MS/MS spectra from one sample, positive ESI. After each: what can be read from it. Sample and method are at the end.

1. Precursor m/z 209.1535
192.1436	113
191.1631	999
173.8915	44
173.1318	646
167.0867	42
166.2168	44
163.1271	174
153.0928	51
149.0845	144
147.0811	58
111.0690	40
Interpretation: Ion formula C13H21O2+; adduct and structure open. This scan alone may not settle the call. Much of the strong signal is not assigned to this ion. Retention time: 28.6 min.

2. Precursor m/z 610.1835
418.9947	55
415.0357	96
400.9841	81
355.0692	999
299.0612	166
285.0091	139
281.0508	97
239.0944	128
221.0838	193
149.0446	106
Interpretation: Likely siloxane background ion. (p = 0.95). Retention time: 29.1 min.

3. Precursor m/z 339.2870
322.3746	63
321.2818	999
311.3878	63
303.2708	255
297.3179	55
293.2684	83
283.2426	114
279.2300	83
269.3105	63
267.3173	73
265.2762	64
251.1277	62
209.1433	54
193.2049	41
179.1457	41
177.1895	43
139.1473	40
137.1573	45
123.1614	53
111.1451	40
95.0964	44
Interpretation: Ion formula probably C21H39O3+. Retention time: 30.9 min.

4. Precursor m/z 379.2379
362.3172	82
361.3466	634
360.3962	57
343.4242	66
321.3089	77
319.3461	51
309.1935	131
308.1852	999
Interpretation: Tentatively 1,4-bis(pentylamino)anthracene-9,10-dione, CCCCCNc1ccc(NCCCCC)c2c1C(=O)c1ccccc1C2=O or a related isomer (C24H30N2O2, [M+H]+). This scan alone may not settle the call. (p = 0.50). Retention time: 32.1 min.
Peaks:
  309.1935: C20H25N2O+ (loss of C4H6O)
Chance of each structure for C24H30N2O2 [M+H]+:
  1,4-bis(pentylamino)anthracene-9,10-dione, CCCCCNc1ccc(NCCCCC)c2c1C(=O)c1ccccc1C2=O 0.35
  1,4-bis(3-methylbutylamino)anthracene-9,10-dione, CC(C)CCNc1ccc(NCCC(C)C)c2c1C(=O)c1ccccc1C2=O 0.03
  1,4-bis(2-methylbutylamino)anthracene-9,10-dione, CCC(C)CNc1ccc(NCC(C)CC)c2c1C(=O)c1ccccc1C2=O 0.03
  other 0.59

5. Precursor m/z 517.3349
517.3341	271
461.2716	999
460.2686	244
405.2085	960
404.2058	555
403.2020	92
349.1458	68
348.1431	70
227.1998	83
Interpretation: Losses from the precursor: C4H8 to 461.2716. Ranked ion formulas (unconfirmed): C27H49O9+ 0.28. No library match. Retention time: 34.5 min.

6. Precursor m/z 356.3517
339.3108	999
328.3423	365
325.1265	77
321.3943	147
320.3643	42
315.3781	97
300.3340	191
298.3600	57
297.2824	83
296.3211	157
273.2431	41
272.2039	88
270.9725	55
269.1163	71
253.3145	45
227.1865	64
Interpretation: Ion formula probably C22H46NO2+. This scan alone may not settle the call. Retention time: 35.6 min.

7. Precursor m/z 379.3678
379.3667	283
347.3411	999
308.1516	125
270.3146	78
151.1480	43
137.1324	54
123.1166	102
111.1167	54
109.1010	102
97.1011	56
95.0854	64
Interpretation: Ion formula probably C24H47N2O+. (p = 0.66). Retention time: 35.7 min.
Peaks:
  379.3667: precursor
  347.3411: C23H43N2+ (loss of CH4O)
  270.3146: C18H40N+
  151.1480: C11H19+
  137.1324: C10H17+
  123.1166: C9H15+
  111.1167: C8H15+
  109.1010: C8H13+
  97.1011: C7H13+
  95.0854: C7H11+

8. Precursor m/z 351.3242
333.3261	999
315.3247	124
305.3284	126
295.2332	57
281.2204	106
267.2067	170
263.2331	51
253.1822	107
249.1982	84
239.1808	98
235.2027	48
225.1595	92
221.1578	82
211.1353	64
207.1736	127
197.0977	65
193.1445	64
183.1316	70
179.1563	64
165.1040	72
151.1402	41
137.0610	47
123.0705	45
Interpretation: Ion formula C23H43O2+; adduct and structure open. This scan alone may not settle the call. Much of the strong signal is not assigned to this ion. Retention time: 36.8 min.

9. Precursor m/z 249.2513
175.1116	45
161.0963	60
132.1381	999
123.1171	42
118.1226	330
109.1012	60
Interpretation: Small ions: 132.1381 C7H18NO+, 118.1226 C6H16NO+. No confident formula. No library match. Retention time: 37.1 min.

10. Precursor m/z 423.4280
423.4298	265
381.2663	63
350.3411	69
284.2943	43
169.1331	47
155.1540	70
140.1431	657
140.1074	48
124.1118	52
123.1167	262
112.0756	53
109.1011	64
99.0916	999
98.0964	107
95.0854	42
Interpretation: Ion C27H55N2O+, likely [M+H]+ of C27H54N2O; structure open. (p = 0.82). Retention time: 37.3 min.
Peaks:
  423.4298: precursor
  350.3411: C23H44NO+ (loss of C4H11N)
  284.2943: C18H38NO+
  169.1331: C9H17N2O+
  155.1540: C9H19N2+
  140.1431: C9H18N+
  140.1074: C8H14NO+
  124.1118: C8H14N+
  123.1167: C9H15+
  112.0756: C6H10NO+
  109.1011: C8H13+
  99.0916: C5H11N2+
  98.0964: C6H12N+
  95.0854: C7H11+
Chance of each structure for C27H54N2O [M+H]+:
  N-(2,2,6,6-tetramethylpiperidin-4-yl)octadecanamide, CCCCCCCCCCCCCCCCCC(=O)NC1CC(C)(C)NC(C)(C)C1 0.38
  other 0.62

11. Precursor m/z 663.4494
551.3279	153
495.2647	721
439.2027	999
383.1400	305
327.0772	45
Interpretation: [M+H]+ of C42H63O4P; probably Tris(2,4-di-tert-butylphenyl)phosphate, CC(C)(C)c1ccc(OP(=O)(Oc2ccc(C(C)(C)C)cc2C(C)(C)C)Oc2ccc(C(C)(C)C)cc2C(C)(C)C)c(C(C)(C)C)c1 or a near isomer. Likely class: Organic phosphoric acids and derivatives. (p = 0.83). Retention time: 37.5 min.
Peaks:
  551.3279: C34H48O4P+
  495.2647: C30H40O4P+
  439.2027: C26H32O4P+
  383.1400: C22H24O4P+
Chance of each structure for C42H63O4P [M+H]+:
  Tris(2,4-di-tert-butylphenyl)phosphate, CC(C)(C)c1ccc(OP(=O)(Oc2ccc(C(C)(C)C)cc2C(C)(C)C)Oc2ccc(C(C)(C)C)cc2C(C)(C)C)c(C(C)(C)C)c1 0.43
  tris(3,5-ditert-butylphenyl) phosphate, CC(C)(C)c1cc(OP(=O)(Oc2cc(C(C)(C)C)cc(C(C)(C)C)c2)Oc2cc(C(C)(C)C)cc(C(C)(C)C)c2)cc(C(C)(C)C)c1 0.03
  other 0.54

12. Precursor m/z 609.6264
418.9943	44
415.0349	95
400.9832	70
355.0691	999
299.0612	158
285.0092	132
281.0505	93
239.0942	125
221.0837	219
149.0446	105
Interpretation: Likely siloxane background ion. (p = 0.95). Retention time: 37.8 min.

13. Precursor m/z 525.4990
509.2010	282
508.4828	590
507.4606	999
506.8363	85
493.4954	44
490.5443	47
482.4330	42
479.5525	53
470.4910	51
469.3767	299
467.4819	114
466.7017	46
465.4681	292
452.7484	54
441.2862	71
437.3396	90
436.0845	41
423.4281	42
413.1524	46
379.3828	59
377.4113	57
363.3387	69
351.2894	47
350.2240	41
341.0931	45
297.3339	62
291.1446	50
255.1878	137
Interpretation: Ion formula probably C32H65N2O3+. This scan alone may not settle the call. (p = 0.72). Retention time: 39.0 min.
Peaks:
  470.4910: C30H64NO2+ (loss of C2HNO)
  467.4819: C31H63O2+ (loss of CH2N2O)
  465.4681: C31H61O2+ (loss of CH4N2O)
  423.4281: C27H55N2O+
  377.4113: C27H53+

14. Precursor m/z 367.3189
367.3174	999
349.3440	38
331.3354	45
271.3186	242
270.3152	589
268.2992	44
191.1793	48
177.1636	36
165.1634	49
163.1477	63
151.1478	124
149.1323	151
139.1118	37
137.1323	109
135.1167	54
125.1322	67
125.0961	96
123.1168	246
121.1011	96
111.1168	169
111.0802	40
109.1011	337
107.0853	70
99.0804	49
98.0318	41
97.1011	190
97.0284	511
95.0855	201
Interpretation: Small ions: 125.1322 C9H17+, 111.1168 C8H15+, 97.1011 C7H13+. No confident formula. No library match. Retention time: 39.5 min.

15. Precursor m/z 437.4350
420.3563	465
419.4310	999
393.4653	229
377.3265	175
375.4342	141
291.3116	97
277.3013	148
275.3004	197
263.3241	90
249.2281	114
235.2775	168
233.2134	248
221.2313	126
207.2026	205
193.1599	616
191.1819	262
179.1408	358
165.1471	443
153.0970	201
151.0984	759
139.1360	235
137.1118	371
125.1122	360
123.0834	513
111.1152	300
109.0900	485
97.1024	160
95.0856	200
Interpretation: Ion formula probably C29H57O2+. This scan alone may not settle the call. Much of the strong signal is not assigned to this ion. Retention time: 40.5 min.

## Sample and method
Organism: Homo sapiens
Acquired on: LTQ Orbitrap Velos
Material: primary lung fibroblasts
Time: 24 h
Treatment: mock infection (control)
Method: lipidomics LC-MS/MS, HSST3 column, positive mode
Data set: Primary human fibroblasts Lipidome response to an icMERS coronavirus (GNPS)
